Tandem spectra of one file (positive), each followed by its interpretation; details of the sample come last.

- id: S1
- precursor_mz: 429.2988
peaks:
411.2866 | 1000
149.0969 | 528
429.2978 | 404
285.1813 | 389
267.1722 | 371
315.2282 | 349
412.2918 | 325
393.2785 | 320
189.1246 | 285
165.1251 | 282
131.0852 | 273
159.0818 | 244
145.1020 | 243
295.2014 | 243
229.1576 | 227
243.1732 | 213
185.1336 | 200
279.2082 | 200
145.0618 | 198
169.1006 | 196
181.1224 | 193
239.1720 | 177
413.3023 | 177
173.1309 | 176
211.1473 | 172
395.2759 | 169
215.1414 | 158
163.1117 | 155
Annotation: Likely formula C27H40O4 ([M+H]+, ion C27H41O4+). Estimated probability 0.82. Eluted at 565 s.
Peak formulas, by exact mass: m/z 429.2978 C27H41O4+ precursor; m/z 411.2866 C27H39O3+ (H2O lost); m/z 393.2785 C27H37O2+ (2 H2O lost); m/z 279.2082 C21H27+ (C6H14O4 lost); m/z 267.1722 C19H23O+ (C8H18O3 lost); m/z 243.1732 C17H23O+ (C10H18O3 lost); m/z 229.1576 C16H21O+; m/z 215.1414 C15H19O+; m/z 211.1473 C16H19+; m/z 181.1224 C11H17O2+; m/z 173.1309 C13H17+; m/z 169.1006 C13H13+; m/z 163.1117 C11H15O+; m/z 149.0969 C10H13O+; m/z 145.1020 C11H13+; m/z 131.0852 C10H11+

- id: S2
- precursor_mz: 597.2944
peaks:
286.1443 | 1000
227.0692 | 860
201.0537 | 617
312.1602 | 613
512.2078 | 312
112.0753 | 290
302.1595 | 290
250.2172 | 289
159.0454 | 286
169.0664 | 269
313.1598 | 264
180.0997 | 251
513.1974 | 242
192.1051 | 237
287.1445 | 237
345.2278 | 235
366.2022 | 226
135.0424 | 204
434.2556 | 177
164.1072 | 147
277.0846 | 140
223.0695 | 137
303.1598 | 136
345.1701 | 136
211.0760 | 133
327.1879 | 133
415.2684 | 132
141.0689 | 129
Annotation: Ion formula probably C36H41N2O6+. Estimated probability 0.58. Eluted at 593 s.
Peak formulas, by exact mass: m/z 513.1974 C30H29N2O6+ (C6H12 lost); m/z 512.2078 C31H30NO6+ (C5H11N lost); m/z 366.2022 C20H30O6+•; m/z 345.1701 C20H25O5+; m/z 313.1598 C23H21O+; m/z 312.1602 C19H22NO3+; m/z 303.1598 C18H23O4+; m/z 302.1595 C14H24NO6+; m/z 287.1445 C21H19O+; m/z 286.1443 C17H20NO3+; m/z 277.0846 C18H13O3+; m/z 250.2172 C16H28NO+; m/z 227.0692 C14H11O3+; m/z 223.0695 C10H11N2O4+; m/z 211.0760 C14H11O2+; m/z 201.0537 C12H9O3+; m/z 164.1072 C10H14NO+; m/z 141.0689 C11H9+; m/z 112.0753 C6H10NO+

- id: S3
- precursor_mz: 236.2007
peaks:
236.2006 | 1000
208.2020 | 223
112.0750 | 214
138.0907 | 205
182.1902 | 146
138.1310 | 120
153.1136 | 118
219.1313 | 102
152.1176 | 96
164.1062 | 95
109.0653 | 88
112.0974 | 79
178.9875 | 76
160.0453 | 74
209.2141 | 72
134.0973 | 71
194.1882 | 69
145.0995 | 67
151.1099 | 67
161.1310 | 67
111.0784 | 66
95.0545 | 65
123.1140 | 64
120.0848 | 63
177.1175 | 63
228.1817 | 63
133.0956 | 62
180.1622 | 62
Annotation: Ion formula probably C15H26NO+. Eluted at 548 s.

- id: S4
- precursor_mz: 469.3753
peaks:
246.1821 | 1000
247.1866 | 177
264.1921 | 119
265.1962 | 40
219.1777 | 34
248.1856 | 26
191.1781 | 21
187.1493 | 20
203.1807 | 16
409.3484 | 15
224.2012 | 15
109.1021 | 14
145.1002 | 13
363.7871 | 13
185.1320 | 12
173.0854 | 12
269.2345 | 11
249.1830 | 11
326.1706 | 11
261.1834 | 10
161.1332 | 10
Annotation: Ion formula probably C28H50N2NaO2+. Estimated probability 0.86. Eluted at 532 s.
Peak formulas, by exact mass: m/z 264.1921 C14H27NNaO2+; m/z 246.1821 C14H25NNaO+

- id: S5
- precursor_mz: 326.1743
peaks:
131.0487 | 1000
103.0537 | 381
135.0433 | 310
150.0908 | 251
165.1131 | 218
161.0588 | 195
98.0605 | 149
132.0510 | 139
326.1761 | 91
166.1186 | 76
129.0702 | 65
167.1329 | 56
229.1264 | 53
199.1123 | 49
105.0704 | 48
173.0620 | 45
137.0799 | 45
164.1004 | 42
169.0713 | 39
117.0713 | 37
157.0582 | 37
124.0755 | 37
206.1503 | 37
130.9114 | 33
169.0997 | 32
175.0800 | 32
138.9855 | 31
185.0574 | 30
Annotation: [M+H]+ of C20H23NO3; best candidate, uncertain: O=C(C=CC=CCCC=Cc1ccc2c(c1)OCO2)N1CCCC1. Likely class: Benzodioxoles. Estimated probability 0.64. Eluted at 533 s.
Chance of each structure for C20H23NO3 [M+H]+: O=C(C=CC=CCCC=Cc1ccc2c(c1)OCO2)N1CCCC1, p=0.64; something else, p=0.36
Peak formulas, by exact mass: m/z 326.1761 C20H24NO3+ precursor; m/z 199.1123 C14H15O+ (C6H9NO2 lost); m/z 161.0588 C10H9O2+ (C10H15NO lost); m/z 150.0908 C9H12NO+ (C11H12O2 lost); m/z 135.0433 C8H7O2+ (C12H17NO lost); m/z 131.0487 C9H7O+ (C11H17NO2 lost); m/z 129.0702 C10H9+ (C10H15NO3 lost); m/z 105.0704 C8H9+; m/z 103.0537 C8H7+; m/z 98.0605 C5H8NO+

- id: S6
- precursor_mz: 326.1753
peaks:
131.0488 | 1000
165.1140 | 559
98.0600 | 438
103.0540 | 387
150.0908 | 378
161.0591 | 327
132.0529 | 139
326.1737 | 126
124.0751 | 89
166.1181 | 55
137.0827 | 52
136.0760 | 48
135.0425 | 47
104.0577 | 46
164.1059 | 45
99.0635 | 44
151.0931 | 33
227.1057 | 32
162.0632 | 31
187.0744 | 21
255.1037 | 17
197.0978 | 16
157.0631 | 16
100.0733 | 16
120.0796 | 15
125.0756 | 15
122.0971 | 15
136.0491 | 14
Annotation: [M+H]+ of C20H23NO3; best candidate, uncertain: O=C(C=CC=CCCC=Cc1ccc2c(c1)OCO2)N1CCCC1. Likely class: Benzodioxoles. Estimated probability 0.70. Eluted at 519 s.
Chance of each structure for C20H23NO3 [M+H]+: O=C(C=CC=CCCC=Cc1ccc2c(c1)OCO2)N1CCCC1, p=0.70; something else, p=0.30
Peak formulas, by exact mass: m/z 326.1737 C20H24NO3+ precursor; m/z 165.1140 C10H15NO+•; m/z 164.1059 C10H14NO+ (C10H10O2 lost); m/z 161.0591 C10H9O2+ (C10H15NO lost); m/z 150.0908 C9H12NO+ (C11H12O2 lost); m/z 136.0760 C8H10NO+ (C12H14O2 lost); m/z 131.0488 C9H7O+ (C11H17NO2 lost); m/z 124.0751 C7H10NO+; m/z 103.0540 C8H7+; m/z 98.0600 C5H8NO+

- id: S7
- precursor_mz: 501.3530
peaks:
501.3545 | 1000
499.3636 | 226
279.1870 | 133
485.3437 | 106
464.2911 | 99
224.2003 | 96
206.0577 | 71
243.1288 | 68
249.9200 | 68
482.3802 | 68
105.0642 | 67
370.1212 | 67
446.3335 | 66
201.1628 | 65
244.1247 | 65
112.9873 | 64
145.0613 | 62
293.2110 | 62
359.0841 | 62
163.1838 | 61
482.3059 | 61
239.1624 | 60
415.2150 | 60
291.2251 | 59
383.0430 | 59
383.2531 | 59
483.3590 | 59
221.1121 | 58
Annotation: Ion formula probably C31H49O5+. This scan alone may not settle the call. Eluted at 537 s.

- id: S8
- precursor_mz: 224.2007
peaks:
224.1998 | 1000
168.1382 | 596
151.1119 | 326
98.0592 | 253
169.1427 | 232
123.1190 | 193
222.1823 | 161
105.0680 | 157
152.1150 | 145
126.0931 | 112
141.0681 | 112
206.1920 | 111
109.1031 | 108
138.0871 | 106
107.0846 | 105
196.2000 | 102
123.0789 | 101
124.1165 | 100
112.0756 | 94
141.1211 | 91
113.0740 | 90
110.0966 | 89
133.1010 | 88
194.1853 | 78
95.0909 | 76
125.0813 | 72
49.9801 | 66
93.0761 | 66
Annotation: Likely formula C14H25NO ([M+H]+, ion C14H26NO+). Eluted at 525 s.

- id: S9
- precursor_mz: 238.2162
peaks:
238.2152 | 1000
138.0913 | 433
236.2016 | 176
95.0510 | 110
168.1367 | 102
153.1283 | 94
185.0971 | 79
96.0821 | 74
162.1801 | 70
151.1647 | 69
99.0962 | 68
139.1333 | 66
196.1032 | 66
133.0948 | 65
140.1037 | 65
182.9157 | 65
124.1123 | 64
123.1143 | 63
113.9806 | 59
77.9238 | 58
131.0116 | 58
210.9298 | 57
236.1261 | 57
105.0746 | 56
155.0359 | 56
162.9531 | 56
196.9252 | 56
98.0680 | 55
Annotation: Ion formula probably C15H28NO+. Eluted at 579 s.

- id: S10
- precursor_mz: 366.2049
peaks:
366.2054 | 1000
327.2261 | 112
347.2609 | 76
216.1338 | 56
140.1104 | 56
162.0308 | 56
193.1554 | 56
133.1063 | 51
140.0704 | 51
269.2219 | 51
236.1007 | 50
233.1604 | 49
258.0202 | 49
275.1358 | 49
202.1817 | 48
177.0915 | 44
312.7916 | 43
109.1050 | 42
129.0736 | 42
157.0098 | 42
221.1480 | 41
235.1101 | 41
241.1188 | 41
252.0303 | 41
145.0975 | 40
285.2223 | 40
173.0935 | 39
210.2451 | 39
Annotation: Ion formula probably C21H29NNaO3+. This ion alone may not settle the call. Eluted at 592 s.

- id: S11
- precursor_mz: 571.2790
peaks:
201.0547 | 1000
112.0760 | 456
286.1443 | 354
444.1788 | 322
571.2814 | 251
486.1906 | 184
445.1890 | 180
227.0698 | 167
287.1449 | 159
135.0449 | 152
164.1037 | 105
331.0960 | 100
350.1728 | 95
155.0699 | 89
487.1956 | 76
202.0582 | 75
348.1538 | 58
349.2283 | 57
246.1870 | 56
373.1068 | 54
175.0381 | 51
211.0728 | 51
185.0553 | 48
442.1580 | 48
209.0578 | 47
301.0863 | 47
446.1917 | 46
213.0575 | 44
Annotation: Likely formula C34H38N2O6 ([M+H]+, ion C34H39N2O6+). Likely class: Benzodioxoles. Estimated probability 0.96. Eluted at 535 s.
Chance of each structure for C34H38N2O6 [M+H]+: Pipercyclobutanamide A(rel), O=C(C=CC1C(C=Cc2ccc3c(c2)OCO3)C(C(=O)N2CCCCC2)C1c1ccc2c(c1)OCO2)N1CCCCC1, p=0.11; O=C(C=CC1C(c2ccc3c(c2)OCO3)C=CC(C(=O)N2CCCCC2)C1c1ccc2c(c1)OCO2)N1CCCCC1, p=0.07; O=C(C=CC1C(c2ccc3c(c2)OCO3)C(C=CC(=O)N2CCCCC2)C1c1ccc2c(c1)OCO2)N1CCCCC1, p=0.05; O=C(C1C=CC(c2ccc3c(c2)OCO3)C(C=Cc2ccc3c(c2)OCO3)C1C(=O)N1CCCCC1)N1CCCCC1, p=0.04; something else, p=0.73
Peak formulas, by exact mass: m/z 571.2814 C34H39N2O6+ precursor; m/z 486.1906 C29H28NO6+ (C5H11N lost); m/z 445.1890 C27H27NO5+•; m/z 444.1788 C27H26NO5+ (C7H13NO lost); m/z 373.1068 C23H17O5+ (C11H22N2O lost); m/z 350.1728 C22H24NO3+; m/z 349.2283 C23H29N2O+; m/z 331.0960 C21H15O4+; m/z 301.0863 C20H13O3+; m/z 286.1443 C17H20NO3+; m/z 227.0698 C14H11O3+; m/z 209.0578 C14H9O2+; m/z 201.0547 C12H9O3+; m/z 185.0553 C7H9N2O4+; m/z 175.0381 C10H7O3+; m/z 155.0699 C8H11O3+; m/z 135.0449 C8H7O2+; m/z 112.0760 C6H10NO+

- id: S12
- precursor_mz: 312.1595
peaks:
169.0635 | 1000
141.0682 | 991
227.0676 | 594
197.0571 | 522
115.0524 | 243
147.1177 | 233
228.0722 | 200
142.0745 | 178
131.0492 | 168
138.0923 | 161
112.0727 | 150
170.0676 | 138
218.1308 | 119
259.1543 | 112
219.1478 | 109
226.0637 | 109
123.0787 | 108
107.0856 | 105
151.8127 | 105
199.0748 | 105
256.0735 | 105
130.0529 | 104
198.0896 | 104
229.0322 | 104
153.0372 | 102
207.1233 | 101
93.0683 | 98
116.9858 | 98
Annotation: The ion is C19H22NO3+. This scan alone may not settle the call. Some main peaks are unassigned, so the spectrum may be mixed. Eluted at 540 s.

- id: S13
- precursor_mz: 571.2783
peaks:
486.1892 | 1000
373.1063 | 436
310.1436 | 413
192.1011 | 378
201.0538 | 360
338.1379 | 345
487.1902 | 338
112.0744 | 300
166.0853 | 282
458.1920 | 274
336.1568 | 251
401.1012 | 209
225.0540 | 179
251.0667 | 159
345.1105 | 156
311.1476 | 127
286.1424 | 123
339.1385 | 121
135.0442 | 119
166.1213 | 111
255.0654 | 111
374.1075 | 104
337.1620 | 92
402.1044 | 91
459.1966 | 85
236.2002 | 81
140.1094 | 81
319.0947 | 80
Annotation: [M+H]+ of C34H38N2O6; a weak lead is O=C(C1C=CC(c2ccc3c(c2)OCO3)C(C=Cc2ccc3c(c2)OCO3)C1C(=O)N1CCCCC1)N1CCCCC1 or something close to it. Likely class: Benzodioxoles. Estimated probability 0.51. Eluted at 571 s.
Chance of each structure for C34H38N2O6 [M+H]+: O=C(C1C=CC(c2ccc3c(c2)OCO3)C(C=Cc2ccc3c(c2)OCO3)C1C(=O)N1CCCCC1)N1CCCCC1, p=0.29; O=C(C1C=CC(c2ccc3c(c2)OCO3)C(C(=O)N2CCCCC2)C1C=Cc1ccc2c(c1)OCO2)N1CCCCC1, p=0.13; Pipercyclobutanamide A(rel), O=C(C=CC1C(C=Cc2ccc3c(c2)OCO3)C(C(=O)N2CCCCC2)C1c1ccc2c(c1)OCO2)N1CCCCC1, p=0.05; O=C(C=CC1C(c2ccc3c(c2)OCO3)C=CC(C(=O)N2CCCCC2)C1c1ccc2c(c1)OCO2)N1CCCCC1, p=0.05; O=C(C1C(C=Cc2ccc3c(c2)OCO3)C(C=Cc2ccc3c(c2)OCO3)C1C(=O)N1CCCCC1)N1CCCCC1, p=0.03; something else, p=0.45
Peak formulas, by exact mass: m/z 486.1892 C29H28NO6+ (C5H11N lost); m/z 458.1920 C28H28NO5+ (C6H11NO lost); m/z 401.1012 C24H17O6+ (C10H22N2 lost); m/z 373.1063 C23H17O5+ (C11H22N2O lost); m/z 345.1105 C22H17O4+; m/z 338.1379 C20H20NO4+; m/z 336.1568 C21H22NO3+; m/z 319.0947 C20H15O4+; m/z 310.1436 C19H20NO3+; m/z 286.1424 C17H20NO3+; m/z 255.0654 C15H11O4+; m/z 251.0667 C11H11N2O5+; m/z 236.2002 C15H26NO+; m/z 225.0540 C14H9O3+; m/z 201.0538 C12H9O3+; m/z 192.1011 C11H14NO2+; m/z 166.1213 C10H16NO+; m/z 166.0853 C9H12NO2+; m/z 135.0442 C8H7O2+; m/z 112.0744 C6H10NO+

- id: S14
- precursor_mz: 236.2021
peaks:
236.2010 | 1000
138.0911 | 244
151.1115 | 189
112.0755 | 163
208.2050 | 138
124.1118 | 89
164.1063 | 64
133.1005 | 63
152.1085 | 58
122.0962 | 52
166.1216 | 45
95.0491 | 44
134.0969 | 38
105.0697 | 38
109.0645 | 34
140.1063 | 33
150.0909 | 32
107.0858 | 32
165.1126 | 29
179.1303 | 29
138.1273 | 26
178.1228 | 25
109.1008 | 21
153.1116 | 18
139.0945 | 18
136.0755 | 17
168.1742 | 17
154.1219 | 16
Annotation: Probably FA 10:2 amide of piperidine, C15H25NO, as [M+H]+. Estimated probability 0.78. Eluted at 555 s.
Peak formulas, by exact mass: m/z 236.2010 C15H26NO+ precursor; m/z 208.2050 C14H26N+ (CO lost); m/z 179.1303 C11H17NO+•; m/z 178.1228 C11H16NO+ (C4H10 lost); m/z 168.1742 C11H22N+ (C4H4O lost); m/z 166.1216 C10H16NO+ (C5H10 lost); m/z 164.1063 C10H14NO+ (C5H12 lost); m/z 154.1219 C9H16NO+ (C6H10 lost); m/z 151.1115 C10H15O+ (C5H11N lost); m/z 150.0909 C9H12NO+ (C6H14 lost); m/z 140.1063 C8H14NO+ (C7H12 lost); m/z 138.1273 C9H16N+ (C6H10O lost); m/z 138.0911 C8H12NO+ (C7H14 lost); m/z 136.0755 C8H10NO+ (C7H16 lost); m/z 134.0969 C9H12N+ (C6H14O lost); m/z 133.1005 C10H13+ (C5H13NO lost); m/z 124.1118 C8H14N+ (C7H12O lost); m/z 122.0962 C8H12N+ (C7H14O lost); m/z 112.0755 C6H10NO+ (C9H16 lost); m/z 109.1008 C8H13+ (C7H13NO lost); m/z 109.0645 C7H9O+ (C8H17N lost); m/z 107.0858 C8H11+ (C7H15NO lost); m/z 105.0697 C8H9+ (C7H17NO lost); m/z 95.0491 C6H7O+ (C9H19N lost)

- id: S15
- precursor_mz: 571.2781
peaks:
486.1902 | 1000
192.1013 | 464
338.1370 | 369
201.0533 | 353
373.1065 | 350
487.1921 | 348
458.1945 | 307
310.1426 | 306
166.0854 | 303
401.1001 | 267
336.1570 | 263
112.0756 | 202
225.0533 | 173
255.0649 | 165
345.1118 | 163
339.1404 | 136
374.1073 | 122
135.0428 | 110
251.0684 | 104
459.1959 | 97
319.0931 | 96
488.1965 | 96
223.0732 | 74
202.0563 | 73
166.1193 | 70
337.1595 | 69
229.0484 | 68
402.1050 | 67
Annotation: [M+H]+ of C34H38N2O6; a weak lead is O=C(C1C=CC(c2ccc3c(c2)OCO3)C(C=Cc2ccc3c(c2)OCO3)C1C(=O)N1CCCCC1)N1CCCCC1 or something close to it. Likely class: Benzodioxoles. Estimated probability 0.51. Eluted at 573 s.
Chance of each structure for C34H38N2O6 [M+H]+: O=C(C1C=CC(c2ccc3c(c2)OCO3)C(C=Cc2ccc3c(c2)OCO3)C1C(=O)N1CCCCC1)N1CCCCC1, p=0.29; O=C(C1C=CC(c2ccc3c(c2)OCO3)C(C(=O)N2CCCCC2)C1C=Cc1ccc2c(c1)OCO2)N1CCCCC1, p=0.13; Pipercyclobutanamide A(rel), O=C(C=CC1C(C=Cc2ccc3c(c2)OCO3)C(C(=O)N2CCCCC2)C1c1ccc2c(c1)OCO2)N1CCCCC1, p=0.05; O=C(C=CC1C(c2ccc3c(c2)OCO3)C=CC(C(=O)N2CCCCC2)C1c1ccc2c(c1)OCO2)N1CCCCC1, p=0.05; O=C(C1C(C=Cc2ccc3c(c2)OCO3)C(C=Cc2ccc3c(c2)OCO3)C1C(=O)N1CCCCC1)N1CCCCC1, p=0.03; something else, p=0.45
Peak formulas, by exact mass: m/z 486.1902 C29H28NO6+ (C5H11N lost); m/z 458.1945 C28H28NO5+ (C6H11NO lost); m/z 401.1001 C24H17O6+ (C10H22N2 lost); m/z 373.1065 C23H17O5+ (C11H22N2O lost); m/z 345.1118 C22H17O4+; m/z 338.1370 C20H20NO4+; m/z 336.1570 C21H22NO3+; m/z 319.0931 C15H15N2O6+; m/z 310.1426 C19H20NO3+; m/z 255.0649 C15H11O4+; m/z 251.0684 C16H11O3+; m/z 229.0484 C13H9O4+; m/z 225.0533 C14H9O3+; m/z 223.0732 C15H11O2+; m/z 201.0533 C12H9O3+; m/z 192.1013 C11H14NO2+; m/z 166.0854 C9H12NO2+; m/z 135.0428 C8H7O2+; m/z 112.0756 C6H10NO+

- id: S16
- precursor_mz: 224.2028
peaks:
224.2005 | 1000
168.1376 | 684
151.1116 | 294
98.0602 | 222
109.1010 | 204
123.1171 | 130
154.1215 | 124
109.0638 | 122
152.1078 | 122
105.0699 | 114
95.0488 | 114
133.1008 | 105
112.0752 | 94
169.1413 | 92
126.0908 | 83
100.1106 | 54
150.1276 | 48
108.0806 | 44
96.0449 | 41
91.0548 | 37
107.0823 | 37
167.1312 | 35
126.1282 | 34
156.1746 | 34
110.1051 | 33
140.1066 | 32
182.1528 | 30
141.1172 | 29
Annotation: Likely formula C14H25NO ([M+H]+, ion C14H26NO+). Estimated probability 0.82. Eluted at 530 s.
Peak formulas, by exact mass: m/z 224.2005 C14H26NO+ precursor; m/z 182.1528 C11H20NO+ (C3H6 lost); m/z 168.1376 C10H18NO+ (C4H8 lost); m/z 156.1746 C10H22N+ (C4H4O lost); m/z 154.1215 C9H16NO+ (C5H10 lost); m/z 152.1078 C9H14NO+ (C5H12 lost); m/z 151.1116 C10H15O+ (C4H11N lost); m/z 150.1276 C10H16N+ (C4H10O lost); m/z 140.1066 C8H14NO+ (C6H12 lost); m/z 126.1282 C8H16N+ (C6H10O lost); m/z 126.0908 C7H12NO+ (C7H14 lost); m/z 123.1171 C9H15+ (C5H11NO lost); m/z 112.0752 C6H10NO+ (C8H16 lost); m/z 109.1010 C8H13+ (C6H13NO lost); m/z 109.0638 C7H9O+ (C7H17N lost); m/z 108.0806 C7H10N+ (C7H16O lost); m/z 105.0699 C8H9+ (C6H17NO lost); m/z 98.0602 C5H8NO+ (C9H18 lost); m/z 96.0449 C5H6NO+ (C9H20 lost); m/z 95.0488 C6H7O+ (C8H19N lost); m/z 91.0548 C7H7+ (C7H19NO lost)

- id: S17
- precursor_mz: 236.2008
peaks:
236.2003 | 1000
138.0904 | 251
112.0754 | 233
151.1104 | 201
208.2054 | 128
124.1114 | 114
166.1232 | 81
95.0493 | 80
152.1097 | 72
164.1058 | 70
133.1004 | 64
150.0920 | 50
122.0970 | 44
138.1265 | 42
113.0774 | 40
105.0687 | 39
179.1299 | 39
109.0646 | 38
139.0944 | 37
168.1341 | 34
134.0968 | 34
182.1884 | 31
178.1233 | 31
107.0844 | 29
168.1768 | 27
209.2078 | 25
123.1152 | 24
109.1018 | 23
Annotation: Probably FA 10:2 amide of piperidine, C15H25NO, as [M+H]+. Estimated probability 0.77. Eluted at 554 s.
Peak formulas, by exact mass: m/z 236.2003 C15H26NO+ precursor; m/z 208.2054 C14H26N+ (CO lost); m/z 179.1299 C11H17NO+•; m/z 178.1233 C11H16NO+ (C4H10 lost); m/z 166.1232 C10H16NO+ (C5H10 lost); m/z 164.1058 C10H14NO+ (C5H12 lost); m/z 151.1104 C10H15O+ (C5H11N lost); m/z 150.0920 C9H12NO+ (C6H14 lost); m/z 138.1265 C9H16N+ (C6H10O lost); m/z 138.0904 C8H12NO+ (C7H14 lost); m/z 134.0968 C9H12N+ (C6H14O lost); m/z 133.1004 C10H13+ (C5H13NO lost); m/z 124.1114 C8H14N+ (C7H12O lost); m/z 122.0970 C8H12N+ (C7H14O lost); m/z 112.0754 C6H10NO+ (C9H16 lost); m/z 109.1018 C8H13+ (C7H13NO lost); m/z 109.0646 C7H9O+ (C8H17N lost); m/z 107.0844 C8H11+ (C7H15NO lost); m/z 105.0687 C8H9+ (C7H17NO lost); m/z 95.0493 C6H7O+ (C9H19N lost)

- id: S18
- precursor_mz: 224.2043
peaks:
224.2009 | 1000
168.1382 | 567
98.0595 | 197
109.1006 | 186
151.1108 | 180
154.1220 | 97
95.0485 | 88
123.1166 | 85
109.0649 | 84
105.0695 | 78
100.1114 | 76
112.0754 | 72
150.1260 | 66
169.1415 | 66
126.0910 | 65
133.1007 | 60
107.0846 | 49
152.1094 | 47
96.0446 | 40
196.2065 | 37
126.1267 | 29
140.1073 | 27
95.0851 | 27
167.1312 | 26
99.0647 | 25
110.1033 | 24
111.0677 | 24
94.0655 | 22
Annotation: No formula scored well. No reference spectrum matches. Eluted at 531 s.

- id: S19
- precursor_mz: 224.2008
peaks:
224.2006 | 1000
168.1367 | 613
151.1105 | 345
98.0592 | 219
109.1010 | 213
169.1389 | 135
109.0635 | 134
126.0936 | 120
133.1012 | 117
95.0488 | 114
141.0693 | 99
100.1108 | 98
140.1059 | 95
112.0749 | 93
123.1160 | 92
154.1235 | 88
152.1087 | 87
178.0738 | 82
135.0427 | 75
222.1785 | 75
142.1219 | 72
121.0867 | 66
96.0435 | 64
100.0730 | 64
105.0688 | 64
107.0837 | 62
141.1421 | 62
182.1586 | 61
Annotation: Likely formula C14H25NO ([M+H]+, ion C14H26NO+). Estimated probability 0.78. Eluted at 527 s.
Peak formulas, by exact mass: m/z 224.2006 C14H26NO+ precursor; m/z 168.1367 C10H18NO+ (C4H8 lost); m/z 154.1235 C9H16NO+ (C5H10 lost); m/z 151.1105 C10H15O+ (C4H11N lost); m/z 142.1219 C8H16NO+ (C6H10 lost); m/z 140.1059 C8H14NO+ (C6H12 lost); m/z 123.1160 C9H15+ (C5H11NO lost); m/z 112.0749 C6H10NO+ (C8H16 lost); m/z 109.1010 C8H13+ (C6H13NO lost); m/z 109.0635 C7H9O+ (C7H17N lost); m/z 105.0688 C8H9+ (C6H17NO lost); m/z 100.1108 C6H14N+ (C8H12O lost); m/z 98.0592 C5H8NO+ (C9H18 lost); m/z 96.0435 C5H6NO+ (C9H20 lost); m/z 95.0488 C6H7O+ (C8H19N lost)

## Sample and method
Source: Homo sapiens
Instrument: maXis
Study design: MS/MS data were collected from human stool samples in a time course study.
Material: stool
Method: maXis instrument, MS/MS
Project: Human Stool Study from Human Stool
